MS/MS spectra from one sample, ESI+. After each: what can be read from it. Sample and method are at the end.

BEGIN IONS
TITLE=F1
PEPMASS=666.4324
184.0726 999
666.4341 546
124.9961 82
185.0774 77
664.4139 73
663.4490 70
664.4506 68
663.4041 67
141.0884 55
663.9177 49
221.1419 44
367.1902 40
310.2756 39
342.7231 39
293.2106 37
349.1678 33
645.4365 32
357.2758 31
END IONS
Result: Tentatively the lipid PC 25:1;O2 (C33H64NO10P, [M+H]+). (p = 0.52). It comes off at 7.0 min.
Peak assignments: 184.0726 C5H15NO4P+; 666.4341 precursor

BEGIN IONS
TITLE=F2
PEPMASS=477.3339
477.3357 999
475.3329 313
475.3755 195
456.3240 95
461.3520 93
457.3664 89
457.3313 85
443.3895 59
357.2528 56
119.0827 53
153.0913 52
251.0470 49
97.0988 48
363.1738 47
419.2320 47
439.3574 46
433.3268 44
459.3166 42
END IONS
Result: Ion formula probably C30H46NaO3+. This scan alone may not settle the call. It comes off at 7.0 min.

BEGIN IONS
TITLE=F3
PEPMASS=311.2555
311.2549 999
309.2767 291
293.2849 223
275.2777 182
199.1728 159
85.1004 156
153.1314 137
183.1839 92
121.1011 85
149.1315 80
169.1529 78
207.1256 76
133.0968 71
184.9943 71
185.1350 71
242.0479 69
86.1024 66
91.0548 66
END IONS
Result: Ion formula probably C17H36NaO3+. Another ion of the same compound would help confirm this. It comes off at 6.8 min.

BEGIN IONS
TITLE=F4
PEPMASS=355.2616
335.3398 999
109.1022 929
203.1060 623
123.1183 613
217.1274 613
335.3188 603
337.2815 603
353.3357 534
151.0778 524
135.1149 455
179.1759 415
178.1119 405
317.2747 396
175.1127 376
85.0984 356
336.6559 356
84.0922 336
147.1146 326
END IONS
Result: Ion formula probably C24H35O2+. This scan alone may not settle the call. It comes off at 6.9 min.

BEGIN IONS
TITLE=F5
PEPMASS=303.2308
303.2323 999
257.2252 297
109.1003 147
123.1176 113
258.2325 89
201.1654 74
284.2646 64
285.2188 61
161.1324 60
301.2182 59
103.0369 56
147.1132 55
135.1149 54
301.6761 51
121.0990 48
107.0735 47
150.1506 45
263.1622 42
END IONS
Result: Composition C20H31O2+; not identified further. It comes off at 6.8 min.

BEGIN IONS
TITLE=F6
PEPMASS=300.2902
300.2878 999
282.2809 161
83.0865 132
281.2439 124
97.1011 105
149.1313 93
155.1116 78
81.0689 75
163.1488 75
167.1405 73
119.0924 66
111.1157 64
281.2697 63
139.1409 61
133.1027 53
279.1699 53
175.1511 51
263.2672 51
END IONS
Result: Composition C18H38NO2+; not identified further. It comes off at 7.1 min.

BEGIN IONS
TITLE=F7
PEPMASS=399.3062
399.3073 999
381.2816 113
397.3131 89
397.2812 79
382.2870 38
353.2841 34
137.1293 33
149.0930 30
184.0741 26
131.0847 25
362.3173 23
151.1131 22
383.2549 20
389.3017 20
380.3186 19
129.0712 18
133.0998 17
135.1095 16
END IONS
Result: Small ions: 131.0847 C10H11+. It comes off at 6.8 min.

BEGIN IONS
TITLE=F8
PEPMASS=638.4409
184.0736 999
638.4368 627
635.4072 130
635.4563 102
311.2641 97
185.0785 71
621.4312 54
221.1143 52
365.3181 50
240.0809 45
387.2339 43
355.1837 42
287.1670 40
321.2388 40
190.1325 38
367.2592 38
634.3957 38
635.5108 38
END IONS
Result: Tentatively the lipid PS O-26:0 (C32H64NO9P, [M+H]+). This scan alone may not settle the call. (p = 0.53). It comes off at 6.7 min.
Peak assignments: 184.0736 C5H15NO4P+; 365.3181 C20H46O3P+; 638.4368 precursor

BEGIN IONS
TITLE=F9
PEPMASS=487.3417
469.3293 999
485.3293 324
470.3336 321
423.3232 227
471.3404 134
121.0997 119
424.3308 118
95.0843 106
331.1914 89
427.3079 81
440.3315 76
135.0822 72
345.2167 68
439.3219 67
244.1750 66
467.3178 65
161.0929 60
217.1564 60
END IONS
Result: C30H47O5+; most likely C30H46O5 as [M+H]+. No structure assigned. (p = 0.82). It comes off at 6.8 min.
Candidates for C30H46O5 [M+H]+, with the chance of each: Quillaic acid, CC1(C)CCC2(C(=O)O)C(O)CC3(C)C(=CCC4C5(C)CCC(O)C(C)(C=O)C5CCC43C)C2C1, p=10%; actinidic acid, C=C1CCC2(C(=O)O)CCC3(C)C(=CCC4C5(C)CC(O)C(O)C(C)(CO)C5CCC43C)C2C1C, p=8%; 2-Oxopomolic acid, CC1CCC2(C(=O)O)CCC3(C)C(=CCC4C5(C)CC(=O)C(O)C(C)(C)C5CCC43C)C2C1(C)O, p=5%; not listed, p=77%
Peak assignments: 423.3232 C29H43O2+ (loss of CH2O2 + H2O); 439.3219 C29H43O3+ (loss of CH4O2); 469.3293 C30H45O4+ (loss of H2O)

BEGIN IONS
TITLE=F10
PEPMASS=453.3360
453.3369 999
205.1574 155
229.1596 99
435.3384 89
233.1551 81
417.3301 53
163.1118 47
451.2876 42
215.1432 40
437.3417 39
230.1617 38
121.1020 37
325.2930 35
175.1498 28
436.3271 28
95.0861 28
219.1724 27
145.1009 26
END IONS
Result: Composition C30H45O3+; not identified further. It comes off at 6.8 min.

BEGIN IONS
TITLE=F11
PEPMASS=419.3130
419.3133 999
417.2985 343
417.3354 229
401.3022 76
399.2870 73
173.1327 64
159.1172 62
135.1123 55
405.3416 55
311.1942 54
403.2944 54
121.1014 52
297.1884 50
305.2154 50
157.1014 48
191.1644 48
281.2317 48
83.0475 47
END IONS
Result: Ion formula probably C24H44NaO4+. It comes off at 7.0 min.

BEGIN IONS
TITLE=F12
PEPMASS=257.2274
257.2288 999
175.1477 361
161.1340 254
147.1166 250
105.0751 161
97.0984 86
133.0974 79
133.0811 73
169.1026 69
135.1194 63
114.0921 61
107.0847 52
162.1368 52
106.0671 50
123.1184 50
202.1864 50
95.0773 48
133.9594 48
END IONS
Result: Small ions: 147.1166 C11H15+, 107.0847 C8H11+. It comes off at 6.8 min.

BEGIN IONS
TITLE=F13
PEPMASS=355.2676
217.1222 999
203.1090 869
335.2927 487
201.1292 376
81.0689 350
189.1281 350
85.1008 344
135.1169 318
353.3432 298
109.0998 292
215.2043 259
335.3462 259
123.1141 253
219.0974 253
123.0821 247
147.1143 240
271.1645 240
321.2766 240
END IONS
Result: Small ions: 135.1169 C10H15+, 85.1008 C6H13+. It comes off at 6.8 min.

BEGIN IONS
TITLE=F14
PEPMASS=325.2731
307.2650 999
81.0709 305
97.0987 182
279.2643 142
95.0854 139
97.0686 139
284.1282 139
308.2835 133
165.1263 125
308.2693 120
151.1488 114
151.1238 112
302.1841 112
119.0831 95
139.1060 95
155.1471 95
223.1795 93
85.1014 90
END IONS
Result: Ion formula probably C20H37O3+. It comes off at 6.7 min.

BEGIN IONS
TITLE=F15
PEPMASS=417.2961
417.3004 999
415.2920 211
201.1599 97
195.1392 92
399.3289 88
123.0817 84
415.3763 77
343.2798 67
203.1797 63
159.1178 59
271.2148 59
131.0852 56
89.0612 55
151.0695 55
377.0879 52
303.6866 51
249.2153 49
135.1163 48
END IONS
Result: Small ions: 135.1163 C10H15+, 131.0852 C10H11+. It comes off at 6.8 min.

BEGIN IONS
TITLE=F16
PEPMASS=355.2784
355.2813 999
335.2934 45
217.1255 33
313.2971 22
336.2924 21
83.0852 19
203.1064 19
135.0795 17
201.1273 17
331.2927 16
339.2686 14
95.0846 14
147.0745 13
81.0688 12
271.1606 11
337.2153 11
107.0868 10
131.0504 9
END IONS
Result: Small ions: 95.0846 C7H11+, 83.0852 C6H11+. It comes off at 6.8 min.

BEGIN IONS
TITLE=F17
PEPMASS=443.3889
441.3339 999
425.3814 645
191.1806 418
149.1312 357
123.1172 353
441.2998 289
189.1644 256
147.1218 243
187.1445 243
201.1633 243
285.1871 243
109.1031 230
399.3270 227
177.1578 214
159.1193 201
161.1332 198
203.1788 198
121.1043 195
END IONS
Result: Composition C30H51O2+; not identified further. It comes off at 6.7 min.

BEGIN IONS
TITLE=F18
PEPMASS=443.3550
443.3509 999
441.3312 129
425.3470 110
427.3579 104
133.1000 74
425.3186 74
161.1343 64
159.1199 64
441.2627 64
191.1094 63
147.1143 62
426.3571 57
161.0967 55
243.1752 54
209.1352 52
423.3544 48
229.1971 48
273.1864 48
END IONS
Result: Unassigned. It comes off at 6.9 min.

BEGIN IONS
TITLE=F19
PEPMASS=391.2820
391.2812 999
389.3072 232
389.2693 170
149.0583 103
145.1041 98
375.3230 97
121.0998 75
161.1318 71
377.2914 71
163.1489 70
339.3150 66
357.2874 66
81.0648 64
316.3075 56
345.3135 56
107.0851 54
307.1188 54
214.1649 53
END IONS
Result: Small ions: 161.1318 C12H17+, 107.0851 C8H11+. It comes off at 6.9 min.

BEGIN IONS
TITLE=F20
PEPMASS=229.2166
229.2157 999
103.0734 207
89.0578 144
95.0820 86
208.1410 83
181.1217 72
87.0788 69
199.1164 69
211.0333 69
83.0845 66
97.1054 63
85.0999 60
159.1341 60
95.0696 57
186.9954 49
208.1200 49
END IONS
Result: C14H29O2+; most likely C14H28O2 as [M+H]+. No structure assigned. It comes off at 6.8 min.

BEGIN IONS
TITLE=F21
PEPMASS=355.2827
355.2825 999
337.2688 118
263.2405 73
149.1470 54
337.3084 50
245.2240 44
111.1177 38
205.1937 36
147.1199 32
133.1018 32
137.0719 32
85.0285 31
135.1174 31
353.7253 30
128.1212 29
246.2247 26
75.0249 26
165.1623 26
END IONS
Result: Composition C21H39O4+; not identified further. This scan alone may not settle the call. It comes off at 6.7 min.

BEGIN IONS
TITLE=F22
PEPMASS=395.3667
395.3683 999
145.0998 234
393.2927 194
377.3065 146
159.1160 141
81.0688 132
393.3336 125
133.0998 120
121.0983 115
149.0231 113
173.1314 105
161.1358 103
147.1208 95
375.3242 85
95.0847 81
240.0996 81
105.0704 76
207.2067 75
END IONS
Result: Ion formula probably C29H47+. It comes off at 6.9 min.

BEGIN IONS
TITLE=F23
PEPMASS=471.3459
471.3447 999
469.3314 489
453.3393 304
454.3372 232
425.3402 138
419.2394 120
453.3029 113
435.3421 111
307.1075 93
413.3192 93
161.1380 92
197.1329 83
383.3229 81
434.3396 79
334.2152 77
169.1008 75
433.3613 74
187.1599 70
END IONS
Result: Composition C30H47O4+; not identified further. It comes off at 6.9 min.

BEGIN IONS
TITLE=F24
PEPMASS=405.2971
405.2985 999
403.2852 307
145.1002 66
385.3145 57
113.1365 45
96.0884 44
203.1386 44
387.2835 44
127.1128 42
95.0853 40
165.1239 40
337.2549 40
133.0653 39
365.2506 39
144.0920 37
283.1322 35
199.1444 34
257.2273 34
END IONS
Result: Small ions: 145.1002 C11H13+, 95.0853 C7H11+. It comes off at 6.8 min.

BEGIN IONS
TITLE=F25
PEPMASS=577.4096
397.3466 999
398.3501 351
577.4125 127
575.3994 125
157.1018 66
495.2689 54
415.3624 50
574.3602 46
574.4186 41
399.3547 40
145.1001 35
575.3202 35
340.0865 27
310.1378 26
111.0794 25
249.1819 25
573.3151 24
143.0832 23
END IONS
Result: Ion formula probably C34H57O7+. (p = 0.84). It comes off at 6.8 min.
Candidates for C34H56O7 [M+H]+, with the chance of each: CC(C)C(C)CCC(C)C1CCC2C3CC=C4CC(OC5OC(CO)C(O)C(O)C5O)CCC4(C)C3C(=O)CC12C, p=5%; CC1CCC2(CC3CC4C5CCC6CC(OC7OC(CO)C(O)C(O)C7O)CCC6(C)C5CCC4(C)C3C2C)OC1, p=5%; not listed, p=90%
Peak assignments: 157.1018 C12H13+; 397.3466 C28H45O+; 577.4125 precursor
